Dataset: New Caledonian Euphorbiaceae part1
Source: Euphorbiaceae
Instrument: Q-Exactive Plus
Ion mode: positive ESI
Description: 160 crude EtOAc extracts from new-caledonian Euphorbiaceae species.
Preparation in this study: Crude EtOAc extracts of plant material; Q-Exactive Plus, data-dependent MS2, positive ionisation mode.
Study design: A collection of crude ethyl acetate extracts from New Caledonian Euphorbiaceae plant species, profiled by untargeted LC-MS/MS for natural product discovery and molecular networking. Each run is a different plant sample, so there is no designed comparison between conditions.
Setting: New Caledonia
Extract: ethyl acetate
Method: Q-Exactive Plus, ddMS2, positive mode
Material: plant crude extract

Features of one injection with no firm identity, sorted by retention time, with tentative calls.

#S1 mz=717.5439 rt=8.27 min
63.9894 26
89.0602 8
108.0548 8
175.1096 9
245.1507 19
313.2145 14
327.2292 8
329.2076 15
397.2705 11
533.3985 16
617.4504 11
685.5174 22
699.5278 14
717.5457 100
Low-mass fragments fit 89.0602 C4H9O2+. Possible markers: 89.0602 (polyethylene glycol unit).

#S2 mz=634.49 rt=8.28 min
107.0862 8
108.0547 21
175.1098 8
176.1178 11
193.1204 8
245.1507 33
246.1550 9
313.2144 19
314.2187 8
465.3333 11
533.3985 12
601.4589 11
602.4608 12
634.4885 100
Not annotated.

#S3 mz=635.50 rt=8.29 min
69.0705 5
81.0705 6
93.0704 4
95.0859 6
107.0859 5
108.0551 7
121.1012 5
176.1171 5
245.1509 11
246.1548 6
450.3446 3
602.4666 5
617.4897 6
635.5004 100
Low-mass fragments fit 107.0859 C8H11+, 95.0859 C7H11+, 93.0704 C7H9+.

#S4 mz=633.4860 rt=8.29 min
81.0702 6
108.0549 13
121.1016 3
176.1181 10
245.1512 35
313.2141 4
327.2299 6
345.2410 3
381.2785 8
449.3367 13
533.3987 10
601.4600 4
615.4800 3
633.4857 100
Low-mass fragments fit 81.0702 C6H9+.

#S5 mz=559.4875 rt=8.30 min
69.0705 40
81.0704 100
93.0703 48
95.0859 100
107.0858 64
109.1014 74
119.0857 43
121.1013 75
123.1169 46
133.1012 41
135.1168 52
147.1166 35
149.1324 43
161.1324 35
Low-mass fragments fit 161.1324 C12H17+, 149.1324 C11H17+, 147.1166 C11H15+, 123.1169 C9H15+, 119.0857 C9H11+, 109.1014 C8H13+, 107.0858 C8H11+, 95.0859 C7H11+, 93.0703 C7H9+, 81.0704 C6H9+.

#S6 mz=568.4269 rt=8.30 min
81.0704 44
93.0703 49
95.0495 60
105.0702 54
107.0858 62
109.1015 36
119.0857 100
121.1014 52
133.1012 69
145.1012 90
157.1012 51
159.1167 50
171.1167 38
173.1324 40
Low-mass fragments fit 173.1324 C13H17+, 171.1167 C13H15+, 159.1167 C12H15+, 157.1012 C12H13+, 145.1012 C11H13+, 119.0857 C9H11+, 109.1015 C8H13+, 107.0858 C8H11+, 105.0702 C8H9+, 95.0495 C6H7O+, 93.0703 C7H9+, 81.0704 C6H9+.

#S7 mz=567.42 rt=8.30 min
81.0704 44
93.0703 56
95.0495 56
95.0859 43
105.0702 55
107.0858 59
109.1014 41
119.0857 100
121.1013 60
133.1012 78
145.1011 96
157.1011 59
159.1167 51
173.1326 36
Low-mass fragments fit 173.1326 C13H17+, 159.1167 C12H15+, 157.1011 C12H13+, 145.1011 C11H13+, 119.0857 C9H11+, 109.1014 C8H13+, 107.0858 C8H11+, 105.0702 C8H9+, 95.0859 C7H11+, 95.0495 C6H7O+, 93.0703 C7H9+, 81.0704 C6H9+.

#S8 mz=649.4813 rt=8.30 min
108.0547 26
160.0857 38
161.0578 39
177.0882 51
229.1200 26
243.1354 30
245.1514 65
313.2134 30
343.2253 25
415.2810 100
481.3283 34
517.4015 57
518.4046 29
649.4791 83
No annotation.

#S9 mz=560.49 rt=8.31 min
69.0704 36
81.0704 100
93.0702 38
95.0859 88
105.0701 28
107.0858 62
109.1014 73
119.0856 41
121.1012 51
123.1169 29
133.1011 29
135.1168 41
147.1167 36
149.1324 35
Low-mass fragments fit 149.1324 C11H17+, 147.1167 C11H15+, 123.1169 C9H15+, 119.0856 C9H11+, 109.1014 C8H13+, 107.0858 C8H11+, 105.0701 C8H9+, 95.0859 C7H11+, 93.0702 C7H9+, 81.0704 C6H9+.

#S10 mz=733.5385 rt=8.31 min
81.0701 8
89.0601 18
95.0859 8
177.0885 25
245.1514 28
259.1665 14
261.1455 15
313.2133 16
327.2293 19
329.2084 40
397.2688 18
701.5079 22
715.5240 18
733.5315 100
Low-mass fragments fit 95.0859 C7H11+, 89.0601 C4H9O2+, 81.0701 C6H9+. Possible markers: 89.0601 (polyethylene glycol unit).

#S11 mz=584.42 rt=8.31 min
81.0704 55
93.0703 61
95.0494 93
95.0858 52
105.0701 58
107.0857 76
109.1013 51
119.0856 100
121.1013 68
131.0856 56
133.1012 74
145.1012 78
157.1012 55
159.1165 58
Low-mass fragments fit 159.1165 C12H15+, 157.1012 C12H13+, 145.1012 C11H13+, 131.0856 C10H11+, 119.0856 C9H11+, 109.1013 C8H13+, 107.0857 C8H11+, 105.0701 C8H9+, 95.0858 C7H11+, 95.0494 C6H7O+, 93.0703 C7H9+, 81.0704 C6H9+.

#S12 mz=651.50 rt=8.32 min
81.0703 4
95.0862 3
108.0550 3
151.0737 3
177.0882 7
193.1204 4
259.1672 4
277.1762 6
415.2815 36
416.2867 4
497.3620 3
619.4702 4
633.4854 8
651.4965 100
Low-mass fragments fit 81.0703 C6H9+.

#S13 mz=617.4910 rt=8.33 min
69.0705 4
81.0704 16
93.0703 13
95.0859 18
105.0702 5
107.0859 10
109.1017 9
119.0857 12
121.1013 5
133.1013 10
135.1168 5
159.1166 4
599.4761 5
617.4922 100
Low-mass fragments fit 159.1166 C12H15+, 119.0857 C9H11+, 109.1017 C8H13+, 107.0859 C8H11+, 105.0702 C8H9+, 95.0859 C7H11+, 93.0703 C7H9+, 81.0704 C6H9+.

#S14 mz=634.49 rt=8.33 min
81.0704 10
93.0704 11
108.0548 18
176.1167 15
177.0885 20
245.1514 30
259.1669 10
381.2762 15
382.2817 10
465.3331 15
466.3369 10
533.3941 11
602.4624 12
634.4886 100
Low-mass fragments fit 93.0704 C7H9+, 81.0704 C6H9+.

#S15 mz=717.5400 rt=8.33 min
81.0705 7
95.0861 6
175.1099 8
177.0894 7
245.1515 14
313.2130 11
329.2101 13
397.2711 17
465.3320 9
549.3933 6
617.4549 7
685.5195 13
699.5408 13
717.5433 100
Low-mass fragments fit 95.0861 C7H11+.

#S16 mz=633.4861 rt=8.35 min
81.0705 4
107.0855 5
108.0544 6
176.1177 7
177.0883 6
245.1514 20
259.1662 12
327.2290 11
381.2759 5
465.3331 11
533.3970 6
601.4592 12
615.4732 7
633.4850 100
Low-mass fragments fit 107.0855 C8H11+.

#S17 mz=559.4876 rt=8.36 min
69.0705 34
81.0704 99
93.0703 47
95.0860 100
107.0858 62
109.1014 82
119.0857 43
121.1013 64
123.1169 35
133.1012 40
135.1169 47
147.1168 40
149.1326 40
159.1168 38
Low-mass fragments fit 159.1168 C12H15+, 149.1326 C11H17+, 147.1168 C11H15+, 123.1169 C9H15+, 119.0857 C9H11+, 109.1014 C8H13+, 107.0858 C8H11+, 95.0860 C7H11+, 93.0703 C7H9+, 81.0704 C6H9+.

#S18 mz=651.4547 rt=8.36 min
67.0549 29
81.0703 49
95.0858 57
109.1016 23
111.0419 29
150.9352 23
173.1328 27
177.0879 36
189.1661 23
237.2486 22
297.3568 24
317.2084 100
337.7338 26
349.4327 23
Low-mass fragments fit 173.1328 C13H17+, 109.1016 C8H13+, 95.0858 C7H11+, 81.0703 C6H9+.

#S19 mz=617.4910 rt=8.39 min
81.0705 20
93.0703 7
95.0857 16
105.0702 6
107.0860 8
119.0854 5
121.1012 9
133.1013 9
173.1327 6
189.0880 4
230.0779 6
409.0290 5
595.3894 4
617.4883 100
Low-mass fragments fit 173.1327 C13H17+, 119.0854 C9H11+, 107.0860 C8H11+, 105.0702 C8H9+, 95.0857 C7H11+, 93.0703 C7H9+.

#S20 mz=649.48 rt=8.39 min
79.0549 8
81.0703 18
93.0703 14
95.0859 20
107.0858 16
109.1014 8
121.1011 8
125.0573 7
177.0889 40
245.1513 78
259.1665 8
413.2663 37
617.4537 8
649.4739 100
Low-mass fragments fit 109.1014 C8H13+, 107.0858 C8H11+, 95.0859 C7H11+, 93.0703 C7H9+, 81.0703 C6H9+.

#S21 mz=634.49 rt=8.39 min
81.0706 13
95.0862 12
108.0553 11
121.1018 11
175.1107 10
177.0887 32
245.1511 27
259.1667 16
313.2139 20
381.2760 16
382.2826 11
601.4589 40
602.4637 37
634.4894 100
Low-mass fragments fit 108.0553 C5H6N3+.

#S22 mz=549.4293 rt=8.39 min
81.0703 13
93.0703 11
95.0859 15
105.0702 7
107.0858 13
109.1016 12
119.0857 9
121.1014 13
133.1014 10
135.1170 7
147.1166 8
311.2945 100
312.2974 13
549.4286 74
Low-mass fragments fit 147.1166 C11H15+, 119.0857 C9H11+, 109.1016 C8H13+, 107.0858 C8H11+, 105.0702 C8H9+, 95.0859 C7H11+, 93.0703 C7H9+, 81.0703 C6H9+.

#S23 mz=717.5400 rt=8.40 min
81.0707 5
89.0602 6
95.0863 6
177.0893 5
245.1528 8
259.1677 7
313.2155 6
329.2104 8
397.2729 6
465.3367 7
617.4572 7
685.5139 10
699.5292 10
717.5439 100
Low-mass fragments fit 89.0602 C4H9O2+. Possible markers: 89.0602 (polyethylene glycol unit).

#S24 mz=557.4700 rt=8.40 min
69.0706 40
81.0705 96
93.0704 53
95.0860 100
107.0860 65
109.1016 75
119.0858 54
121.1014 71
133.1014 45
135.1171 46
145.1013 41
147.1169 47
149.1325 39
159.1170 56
Low-mass fragments fit 159.1170 C12H15+, 149.1325 C11H17+, 147.1169 C11H15+, 145.1013 C11H13+, 119.0858 C9H11+, 109.1016 C8H13+, 107.0860 C8H11+, 95.0860 C7H11+, 93.0704 C7H9+.

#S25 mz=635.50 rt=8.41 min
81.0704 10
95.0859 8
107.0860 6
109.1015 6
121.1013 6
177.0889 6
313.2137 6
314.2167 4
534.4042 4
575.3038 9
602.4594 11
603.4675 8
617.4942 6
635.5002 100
Low-mass fragments fit 109.1015 C8H13+, 107.0860 C8H11+, 95.0859 C7H11+, 81.0704 C6H9+.

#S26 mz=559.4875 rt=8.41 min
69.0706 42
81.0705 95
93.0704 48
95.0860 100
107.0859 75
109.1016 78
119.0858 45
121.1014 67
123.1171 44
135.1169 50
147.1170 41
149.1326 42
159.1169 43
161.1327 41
Low-mass fragments fit 161.1327 C12H17+, 159.1169 C12H15+, 149.1326 C11H17+, 147.1170 C11H15+, 123.1171 C9H15+, 119.0858 C9H11+, 109.1016 C8H13+, 107.0859 C8H11+, 95.0860 C7H11+, 93.0704 C7H9+.

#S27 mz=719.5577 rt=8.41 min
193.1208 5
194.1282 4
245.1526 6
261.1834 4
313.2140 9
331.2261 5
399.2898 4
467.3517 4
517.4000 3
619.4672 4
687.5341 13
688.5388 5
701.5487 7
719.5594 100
Unassigned.

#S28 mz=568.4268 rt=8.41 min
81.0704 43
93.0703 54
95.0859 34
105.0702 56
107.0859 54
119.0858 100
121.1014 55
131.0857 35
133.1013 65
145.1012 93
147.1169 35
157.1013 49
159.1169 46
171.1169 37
Low-mass fragments fit 171.1169 C13H15+, 159.1169 C12H15+, 157.1013 C12H13+, 147.1169 C11H15+, 145.1012 C11H13+, 131.0857 C10H11+, 119.0858 C9H11+, 107.0859 C8H11+, 105.0702 C8H9+, 95.0859 C7H11+, 93.0703 C7H9+, 81.0704 C6H9+.

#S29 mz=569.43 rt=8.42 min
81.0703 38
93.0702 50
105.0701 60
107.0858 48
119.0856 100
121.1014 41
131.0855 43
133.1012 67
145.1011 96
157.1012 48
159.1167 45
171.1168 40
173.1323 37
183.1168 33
Low-mass fragments fit 173.1323 C13H17+, 171.1168 C13H15+, 159.1167 C12H15+, 157.1012 C12H13+, 145.1011 C11H13+, 131.0855 C10H11+, 119.0856 C9H11+, 107.0858 C8H11+, 105.0701 C8H9+, 93.0702 C7H9+, 81.0703 C6H9+.
